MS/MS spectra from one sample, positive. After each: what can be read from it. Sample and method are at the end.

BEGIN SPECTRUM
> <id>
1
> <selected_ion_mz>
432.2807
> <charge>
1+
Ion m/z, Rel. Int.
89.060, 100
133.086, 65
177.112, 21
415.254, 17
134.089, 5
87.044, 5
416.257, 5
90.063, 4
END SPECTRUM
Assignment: [M+NH4]+ of C18H38O10, probably Nonaethylene glycol, OCCOCCOCCOCCOCCOCCOCCOCCOCCO. Class: Organooxygen compounds. It comes off at 2.1 min.
Peak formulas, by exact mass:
415.254 C18H39O10+
177.112 C8H17O4+ (piece *CCOCCOCCOCCO)
133.086 C6H13O3+ (piece *CCOCCOCCO)
89.060 C4H9O2+ (piece *CCOCCO)
87.044 C4H7O2+
Chance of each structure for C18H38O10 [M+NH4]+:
Nonaethylene glycol, OCCOCCOCCOCCOCCOCCOCCOCCOCCO, p=88%
other, p=12%

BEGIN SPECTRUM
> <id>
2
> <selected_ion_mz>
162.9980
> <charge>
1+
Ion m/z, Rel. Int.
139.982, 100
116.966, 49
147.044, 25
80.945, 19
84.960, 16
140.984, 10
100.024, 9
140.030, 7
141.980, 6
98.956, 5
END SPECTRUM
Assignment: Reads as inorganic or metal-containing ion. It comes off at 2.3 min.

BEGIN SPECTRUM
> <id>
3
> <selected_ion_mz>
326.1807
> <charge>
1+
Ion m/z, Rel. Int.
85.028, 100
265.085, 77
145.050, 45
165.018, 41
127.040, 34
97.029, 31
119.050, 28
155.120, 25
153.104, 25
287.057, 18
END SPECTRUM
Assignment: Likely formula C13H24O8 ([M+NH4]+, ion C13H28NO8+). This ion alone may not settle the call. It comes off at 2.3 min.
Peak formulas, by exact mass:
165.018 C8H5O4+
145.050 C6H9O4+
97.029 C5H5O2+
85.028 C4H5O2+

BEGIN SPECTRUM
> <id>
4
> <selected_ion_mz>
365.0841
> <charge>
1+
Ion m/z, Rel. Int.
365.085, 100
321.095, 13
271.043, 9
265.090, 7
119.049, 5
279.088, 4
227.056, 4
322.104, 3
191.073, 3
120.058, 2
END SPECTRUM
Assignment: Tentatively O=C(O)CC(=O)OCC1OC(Oc2ccccc2)C(O)C(O)C1O or a related isomer (C15H18O9, [M+Na]+). It comes off at 2.2 min.
Peak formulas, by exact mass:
365.085 precursor
321.095 C14H18NaO7+
271.043 C9H12NaO8+
227.056 C10H11O6+
119.049 C8H7O+
Chance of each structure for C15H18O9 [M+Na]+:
O=C(O)CC(=O)OCC1OC(Oc2ccccc2)C(O)C(O)C1O, p=65%
other, p=35%

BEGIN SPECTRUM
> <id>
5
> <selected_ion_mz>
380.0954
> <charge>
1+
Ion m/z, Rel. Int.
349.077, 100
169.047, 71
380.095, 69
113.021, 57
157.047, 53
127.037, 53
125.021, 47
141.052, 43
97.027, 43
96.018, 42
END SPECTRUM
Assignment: Likely formula C15H19NO9 ([M+Na]+, ion C15H19NNaO9+). It comes off at 2.1 min.
Peak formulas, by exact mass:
380.095 precursor
349.077 C14H16NNaO8+•
169.047 C6H10NaO4+
157.047 C5H10NaO4+
141.052 C5H10NaO3+
127.037 C4H8NaO3+
125.021 C4H6NaO3+
113.021 C3H6NaO3+
Chance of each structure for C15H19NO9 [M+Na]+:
CON1C(=O)C(OC2OC(CO)C(O)C(O)C2O)Oc2ccccc21, p=45%
other, p=55%

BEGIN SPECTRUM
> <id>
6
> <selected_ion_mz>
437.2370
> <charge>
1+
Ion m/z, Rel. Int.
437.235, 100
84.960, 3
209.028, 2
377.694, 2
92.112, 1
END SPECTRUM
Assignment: Composition C18H38NaO10+; not identified further. This ion alone may not settle the call. It comes off at 2.1 min.

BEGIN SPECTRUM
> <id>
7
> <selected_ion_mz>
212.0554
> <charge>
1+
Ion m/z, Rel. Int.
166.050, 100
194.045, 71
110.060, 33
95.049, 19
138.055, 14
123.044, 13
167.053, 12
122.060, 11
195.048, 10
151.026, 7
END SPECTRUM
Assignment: [M+H]+ of C9H9NO5, probably DIMBOA, COc1ccc2c(c1)OC(O)C(=O)N2O. It comes off at 2.2 min.
Peak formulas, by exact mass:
194.045 C9H8NO4+
166.050 C8H8NO3+
138.055 C7H8NO2+
123.044 C7H7O2+
122.060 C7H8NO+
110.060 C6H8NO+
95.049 C6H7O+
Chance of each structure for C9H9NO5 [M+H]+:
DIMBOA, COc1ccc2c(c1)OC(O)C(=O)N2O, p=79%
other, p=21%

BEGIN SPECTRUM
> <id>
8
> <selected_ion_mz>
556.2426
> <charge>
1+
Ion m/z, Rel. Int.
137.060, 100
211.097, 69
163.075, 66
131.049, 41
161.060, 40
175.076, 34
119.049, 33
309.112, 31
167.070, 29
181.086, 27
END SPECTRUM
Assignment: Tentative composition C26H38NO12+. This scan alone may not settle the call. It comes off at 2.3 min.
Peak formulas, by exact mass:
211.097 C11H15O4+
181.086 C10H13O3+
175.076 C11H11O2+
167.070 C9H11O3+
163.075 C10H11O2+
161.060 C10H9O2+
137.060 C8H9O2+
131.049 C9H7O+
119.049 C8H7O+

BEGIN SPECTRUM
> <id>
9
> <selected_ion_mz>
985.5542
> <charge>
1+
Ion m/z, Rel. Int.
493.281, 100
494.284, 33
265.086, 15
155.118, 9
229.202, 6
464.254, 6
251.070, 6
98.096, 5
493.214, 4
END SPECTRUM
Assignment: Tentative composition C56H73N8O8+. It comes off at 2.1 min.
Peak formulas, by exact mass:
251.070 C16H11O3+
229.202 C11H25N4O+
155.118 C8H15N2O+
98.096 C6H12N+

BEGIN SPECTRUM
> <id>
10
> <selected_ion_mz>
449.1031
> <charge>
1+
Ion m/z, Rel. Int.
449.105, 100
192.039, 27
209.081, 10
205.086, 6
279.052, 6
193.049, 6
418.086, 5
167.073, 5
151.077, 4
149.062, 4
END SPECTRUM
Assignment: No confident match or formula. It comes off at 2.3 min.

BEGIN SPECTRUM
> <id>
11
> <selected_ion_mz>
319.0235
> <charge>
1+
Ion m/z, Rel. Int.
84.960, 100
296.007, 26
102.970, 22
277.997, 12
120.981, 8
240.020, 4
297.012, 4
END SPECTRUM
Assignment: Reads as calcium adduct ion (CaC12H11N2O6+). It comes off at 2.2 min.

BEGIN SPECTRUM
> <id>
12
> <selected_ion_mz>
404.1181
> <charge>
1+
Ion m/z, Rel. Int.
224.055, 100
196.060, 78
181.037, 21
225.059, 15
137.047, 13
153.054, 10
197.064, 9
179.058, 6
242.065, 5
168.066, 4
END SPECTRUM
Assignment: Tentatively COc1ccc2c(c1OC)OC(OC1OC(CO)C(O)C(O)C1O)C(=O)N2O or a related isomer (C16H21NO11, [M+H]+). It comes off at 2.0 min.
Peak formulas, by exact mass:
242.065 C10H12NO6+
224.055 C10H10NO5+
196.060 C9H10NO4+
181.037 C8H7NO4+•
168.066 C8H10NO3+
153.054 C8H9O3+
137.047 C7H7NO2+•
Chance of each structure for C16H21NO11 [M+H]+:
COc1ccc2c(c1OC)OC(OC1OC(CO)C(O)C(O)C1O)C(=O)N2O, p=58%
COc1cc2c(cc1OC)N(O)C(=O)C(OC1OC(CO)C(O)C(O)C1O)O2 (in silico), p=3%
other, p=39%

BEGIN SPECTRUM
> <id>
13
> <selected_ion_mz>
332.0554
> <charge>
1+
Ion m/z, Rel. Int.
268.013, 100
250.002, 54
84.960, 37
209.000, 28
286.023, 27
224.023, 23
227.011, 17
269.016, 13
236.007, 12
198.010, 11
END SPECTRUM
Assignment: Reads as metal adduct ion. It comes off at 2.2 min.

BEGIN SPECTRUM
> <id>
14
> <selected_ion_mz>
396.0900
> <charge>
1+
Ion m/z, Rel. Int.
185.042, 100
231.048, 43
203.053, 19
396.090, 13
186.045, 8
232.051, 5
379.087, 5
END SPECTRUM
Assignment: Likely DIMBOA + O-Hex, COc1ccc2c(c1)OC(OC1OC(CO)C(O)C(O)C1O)C(=O)N2O or a close isomer (C15H19NO10, [M+Na]+). It comes off at 2.0 min.
Peak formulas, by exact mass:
396.090 precursor
231.048 C7H12NaO7+
203.053 C6H12NaO6+
185.042 C6H10NaO5+
Chance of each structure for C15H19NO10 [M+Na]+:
DIMBOA + O-Hex, COc1ccc2c(c1)OC(OC1OC(CO)C(O)C(O)C1O)C(=O)N2O, p=86%
other, p=14%

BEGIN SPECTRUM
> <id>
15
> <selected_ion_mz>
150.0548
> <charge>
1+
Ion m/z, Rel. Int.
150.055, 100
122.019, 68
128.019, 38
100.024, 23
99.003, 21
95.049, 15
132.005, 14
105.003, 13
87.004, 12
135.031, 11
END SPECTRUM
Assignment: Tentative composition C8H8NO2+. Some main peaks are unassigned, so the spectrum may be mixed. It comes off at 2.1 min.

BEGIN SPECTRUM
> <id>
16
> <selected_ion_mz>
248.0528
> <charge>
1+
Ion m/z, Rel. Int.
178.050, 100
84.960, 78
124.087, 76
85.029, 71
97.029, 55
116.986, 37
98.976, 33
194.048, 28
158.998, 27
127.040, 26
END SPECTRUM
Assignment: Composition C10H11NNaO5+; not identified further. This ion alone may not settle the call. Some main peaks are unassigned, so the spectrum may be mixed. It comes off at 2.0 min.

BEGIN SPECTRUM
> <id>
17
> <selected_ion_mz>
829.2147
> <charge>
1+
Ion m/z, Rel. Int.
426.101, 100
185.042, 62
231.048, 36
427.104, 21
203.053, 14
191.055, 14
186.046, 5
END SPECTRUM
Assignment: Tentative composition C32H42N2NaO22+. It comes off at 2.0 min.
Peak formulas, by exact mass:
426.101 C16H21NNaO11+
231.048 C7H12NaO7+
203.053 C6H12NaO6+
191.055 C7H11O6+
185.042 C6H10NaO5+

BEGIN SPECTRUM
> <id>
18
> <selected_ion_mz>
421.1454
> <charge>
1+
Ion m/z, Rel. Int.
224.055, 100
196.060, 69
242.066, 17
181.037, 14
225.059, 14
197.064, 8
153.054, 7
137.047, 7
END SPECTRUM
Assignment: Likely COc1ccc2c(c1OC)OC(OC1OC(CO)C(O)C(O)C1O)C(=O)N2O or a close isomer (C16H21NO11, [M+NH4]+). Class: Organooxygen compounds. It comes off at 2.0 min.
Peak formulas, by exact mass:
242.066 C10H12NO6+
224.055 C10H10NO5+
196.060 C9H10NO4+
181.037 C8H7NO4+•
153.054 C8H9O3+
Chance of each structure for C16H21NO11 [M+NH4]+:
COc1ccc2c(c1OC)OC(OC1OC(CO)C(O)C(O)C1O)C(=O)N2O, p=72%
other, p=28%

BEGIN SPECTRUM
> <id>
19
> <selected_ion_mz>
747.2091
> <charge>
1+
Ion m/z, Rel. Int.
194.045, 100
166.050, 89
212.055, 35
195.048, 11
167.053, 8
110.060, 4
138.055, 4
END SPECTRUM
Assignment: Tentative composition C30H39N2O20+. It comes off at 2.0 min.
Peak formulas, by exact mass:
212.055 C9H10NO5+
194.045 C9H8NO4+
166.050 C8H8NO3+
138.055 C7H8NO2+
110.060 C6H8NO+
Chance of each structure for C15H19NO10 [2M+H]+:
DIMBOA + O-Hex, COc1ccc2c(c1)OC(OC1OC(CO)C(O)C(O)C1O)C(=O)N2O, p=30%
other, p=70%

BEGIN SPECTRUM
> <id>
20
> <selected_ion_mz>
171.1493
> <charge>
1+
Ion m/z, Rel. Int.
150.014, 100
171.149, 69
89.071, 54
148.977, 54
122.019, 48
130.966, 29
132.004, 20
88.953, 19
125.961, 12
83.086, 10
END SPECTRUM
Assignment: Tentative composition C9H19N2O+. May be an in-source fragment. Some main peaks are unassigned, so the spectrum may be mixed. It comes off at 1.9 min.

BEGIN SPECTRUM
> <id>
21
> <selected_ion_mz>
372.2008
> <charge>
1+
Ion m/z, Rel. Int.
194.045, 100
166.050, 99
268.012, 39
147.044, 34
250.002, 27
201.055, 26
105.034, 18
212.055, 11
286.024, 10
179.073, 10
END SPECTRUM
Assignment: Tentative composition C18H30NO7+. It comes off at 2.2 min.
Peak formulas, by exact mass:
212.055 C9H10NO5+
201.055 C12H9O3+
194.045 C9H8NO4+
166.050 C8H8NO3+
147.044 C9H7O2+
105.034 C7H5O+

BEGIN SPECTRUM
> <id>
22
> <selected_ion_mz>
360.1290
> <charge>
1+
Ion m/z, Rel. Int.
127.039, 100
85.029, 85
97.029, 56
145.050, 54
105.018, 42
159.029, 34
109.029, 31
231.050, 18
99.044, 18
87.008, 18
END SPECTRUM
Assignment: Likely O=C(O)CC(=O)OCC1OC(Oc2ccccc2)C(O)C(O)C1O or a close isomer (C15H18O9, [M+NH4]+). It comes off at 2.2 min.
Peak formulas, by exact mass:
231.050 C9H11O7+
159.029 C6H7O5+
145.050 C6H9O4+
127.039 C6H7O3+
109.029 C6H5O2+
105.018 C3H5O4+
99.044 C5H7O2+
97.029 C5H5O2+
87.008 C3H3O3+
85.029 C4H5O2+
Chance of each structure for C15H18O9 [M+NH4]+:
O=C(O)CC(=O)OCC1OC(Oc2ccccc2)C(O)C(O)C1O, p=72%
other, p=28%

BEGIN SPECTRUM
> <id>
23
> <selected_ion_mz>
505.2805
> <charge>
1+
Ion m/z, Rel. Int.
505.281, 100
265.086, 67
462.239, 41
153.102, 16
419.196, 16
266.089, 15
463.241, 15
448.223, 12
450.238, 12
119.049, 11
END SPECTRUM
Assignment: Tentative composition C29H37N4O4+. It comes off at 2.1 min.
Peak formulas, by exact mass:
505.281 precursor
462.239 C27H32N3O4+
450.238 C26H32N3O4+
448.223 C26H30N3O4+
419.196 C25H27N2O4+
265.086 C17H13O3+
153.102 C8H13N2O+
119.049 C8H7O+

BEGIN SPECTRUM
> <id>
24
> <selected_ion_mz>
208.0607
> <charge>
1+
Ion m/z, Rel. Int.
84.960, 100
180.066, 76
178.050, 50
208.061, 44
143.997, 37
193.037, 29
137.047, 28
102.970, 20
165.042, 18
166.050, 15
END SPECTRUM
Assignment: Reads as calcium adduct ion (CaC4H14N3O4+). It comes off at 1.9 min.

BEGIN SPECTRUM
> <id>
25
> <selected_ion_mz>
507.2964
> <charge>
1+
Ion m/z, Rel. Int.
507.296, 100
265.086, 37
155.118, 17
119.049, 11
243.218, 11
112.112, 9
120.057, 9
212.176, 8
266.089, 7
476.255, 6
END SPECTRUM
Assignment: Tentative composition C29H39N4O4+. This ion alone may not settle the call. It comes off at 2.3 min.
Peak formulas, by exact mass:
507.296 precursor
476.255 C28H34N3O4+
265.086 C17H13O3+
243.218 C12H27N4O+
212.176 C11H22N3O+
155.118 C8H15N2O+
120.057 C8H8O+•
119.049 C8H7O+
112.112 C7H14N+

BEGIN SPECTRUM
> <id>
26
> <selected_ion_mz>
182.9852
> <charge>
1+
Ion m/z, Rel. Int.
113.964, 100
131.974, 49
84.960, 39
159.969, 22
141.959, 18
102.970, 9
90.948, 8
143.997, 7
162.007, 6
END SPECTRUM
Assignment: Reads as inorganic or metal-containing ion. It comes off at 1.9 min.

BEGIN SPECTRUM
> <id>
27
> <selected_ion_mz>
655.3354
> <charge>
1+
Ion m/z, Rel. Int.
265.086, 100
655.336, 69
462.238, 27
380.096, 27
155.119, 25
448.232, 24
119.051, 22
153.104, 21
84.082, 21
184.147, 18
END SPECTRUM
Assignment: Tentative composition C34H47N4O9+. This scan alone may not settle the call. It comes off at 2.0 min.
Peak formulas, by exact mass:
655.336 precursor
462.238 C27H32N3O4+
448.232 C24H34NO7+
265.086 C17H13O3+
155.119 C8H15N2O+
84.082 C5H10N+

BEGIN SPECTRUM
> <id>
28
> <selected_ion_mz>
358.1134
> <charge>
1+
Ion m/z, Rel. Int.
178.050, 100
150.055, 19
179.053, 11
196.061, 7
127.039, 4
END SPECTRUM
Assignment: Likely HMBOA + O-Hex, COc1ccc2c(c1)OC(OC1OC(CO)C(O)C(O)C1O)C(=O)N2 or a close isomer (C15H19NO9, [M+H]+). It comes off at 2.0 min.
Peak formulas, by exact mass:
196.061 C9H10NO4+
178.050 C9H8NO3+
150.055 C8H8NO2+
127.039 C6H7O3+
Chance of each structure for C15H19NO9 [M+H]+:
HMBOA + O-Hex, COc1ccc2c(c1)OC(OC1OC(CO)C(O)C(O)C1O)C(=O)N2, p=75%
COc1ccc2c(c1)OC(C1OC(CO)C(O)C(O)C1O)C(=O)N2O, p=3%
other, p=22%

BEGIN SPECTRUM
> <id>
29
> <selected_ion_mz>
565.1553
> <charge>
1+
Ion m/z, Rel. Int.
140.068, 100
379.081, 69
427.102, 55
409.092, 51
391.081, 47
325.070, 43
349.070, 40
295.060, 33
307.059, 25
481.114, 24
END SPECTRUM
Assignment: Composition C26H29O14+; not identified further. It comes off at 2.3 min.

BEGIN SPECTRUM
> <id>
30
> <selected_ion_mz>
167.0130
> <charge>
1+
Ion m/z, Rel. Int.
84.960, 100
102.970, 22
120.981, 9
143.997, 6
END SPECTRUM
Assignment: Reads as calcium adduct ion (CaC5H7N2O2+). It comes off at 2.3 min.

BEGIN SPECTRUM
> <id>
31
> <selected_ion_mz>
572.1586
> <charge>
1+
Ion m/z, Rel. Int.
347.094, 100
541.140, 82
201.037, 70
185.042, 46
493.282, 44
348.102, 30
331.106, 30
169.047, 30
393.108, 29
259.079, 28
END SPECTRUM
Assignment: Tentative composition C22H31NNaO15+. It comes off at 2.1 min.
Peak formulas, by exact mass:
541.140 C21H28NNaO14+•
347.094 C12H20NaO10+
259.079 C9H16NaO7+
201.037 C6H10NaO6+
185.042 C6H10NaO5+
169.047 C6H10NaO4+

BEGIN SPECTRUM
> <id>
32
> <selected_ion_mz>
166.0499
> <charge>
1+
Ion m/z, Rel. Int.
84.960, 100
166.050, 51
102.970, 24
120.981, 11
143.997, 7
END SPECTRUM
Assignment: Composition C8H8NO3+; not identified further. May be an in-source fragment. Some main peaks are unassigned, so the spectrum may be mixed. It comes off at 2.2 min.

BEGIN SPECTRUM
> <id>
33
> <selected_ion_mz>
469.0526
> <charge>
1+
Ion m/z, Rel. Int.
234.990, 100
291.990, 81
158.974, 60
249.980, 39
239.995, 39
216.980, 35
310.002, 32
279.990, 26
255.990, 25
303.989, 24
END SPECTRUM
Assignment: Reads as metal adduct ion. It comes off at 2.0 min.

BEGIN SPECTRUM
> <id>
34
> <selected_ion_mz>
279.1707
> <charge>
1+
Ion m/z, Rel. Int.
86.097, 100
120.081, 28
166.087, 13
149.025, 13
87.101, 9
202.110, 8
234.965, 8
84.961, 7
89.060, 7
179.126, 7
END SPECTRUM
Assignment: Likely H-Leu-Phe-OH, CC(C)CC(N)C(=O)NC(Cc1ccccc1)C(=O)O or a close isomer (C15H22N2O3, [M+H]+). It comes off at 2.3 min.
Peak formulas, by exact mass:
166.087 C9H12NO2+
120.081 C8H10N+
86.097 C5H12N+
Chance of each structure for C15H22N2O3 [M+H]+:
H-Leu-Phe-OH, CC(C)CC(N)C(=O)NC(Cc1ccccc1)C(=O)O, p=49%
H-Ile-Phe, CCC(C)C(N)C(=O)NC(Cc1ccccc1)C(=O)O, p=6%
other, p=45%

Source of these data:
Organism or sample type: Zea mays
Mass spectrometer: Q-Exactive
Preparation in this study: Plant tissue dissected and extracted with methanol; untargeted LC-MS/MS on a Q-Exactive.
Extract: methanol
Material: corn plant tissue
Treatment: untreated control
Title: Corn-Bacillus Interaction V
MassIVE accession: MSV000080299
